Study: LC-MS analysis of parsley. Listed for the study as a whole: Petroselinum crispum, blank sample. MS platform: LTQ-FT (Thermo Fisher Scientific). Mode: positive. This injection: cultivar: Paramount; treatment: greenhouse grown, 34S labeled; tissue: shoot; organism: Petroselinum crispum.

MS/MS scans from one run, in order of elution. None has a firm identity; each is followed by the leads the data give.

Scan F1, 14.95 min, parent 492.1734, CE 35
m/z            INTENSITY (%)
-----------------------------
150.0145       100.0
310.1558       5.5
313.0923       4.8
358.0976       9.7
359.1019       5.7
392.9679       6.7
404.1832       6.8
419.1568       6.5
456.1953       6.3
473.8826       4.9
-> Tentatively CCn1cc(C(=O)O)c(=O)c2cc(F)c(N3CCN(c4ccccc4OC)CC3)c(OC(F)F)c21 (C24H24F3N3O5, [M+H]+). This scan alone may not settle the call.
Peak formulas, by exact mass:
419.1568 = C22H22F3N2O3+ (C2H3NO2 lost)
404.1832 = C23H25F3NO2+ (CN2O3 lost)
359.1019 = C19H14F3N2O2+ (C5H11NO3 lost)
358.0976 = C21H13FN3O2+ (C3H12F2O3 lost)
Possible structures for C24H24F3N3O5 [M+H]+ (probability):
52% CCn1cc(C(=O)O)c(=O)c2cc(F)c(N3CCN(c4ccccc4OC)CC3)c(OC(F)F)c21
48% something else

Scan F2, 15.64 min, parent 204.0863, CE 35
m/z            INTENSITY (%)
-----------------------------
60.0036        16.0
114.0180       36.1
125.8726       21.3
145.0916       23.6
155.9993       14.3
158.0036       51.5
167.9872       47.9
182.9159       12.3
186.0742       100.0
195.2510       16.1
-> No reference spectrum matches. Formula: undetermined.

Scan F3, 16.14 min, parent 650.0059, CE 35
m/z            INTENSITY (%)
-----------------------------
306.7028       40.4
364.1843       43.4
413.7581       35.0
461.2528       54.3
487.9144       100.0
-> Reads as inorganic or metal-containing ion. The spectrum may be mixed.
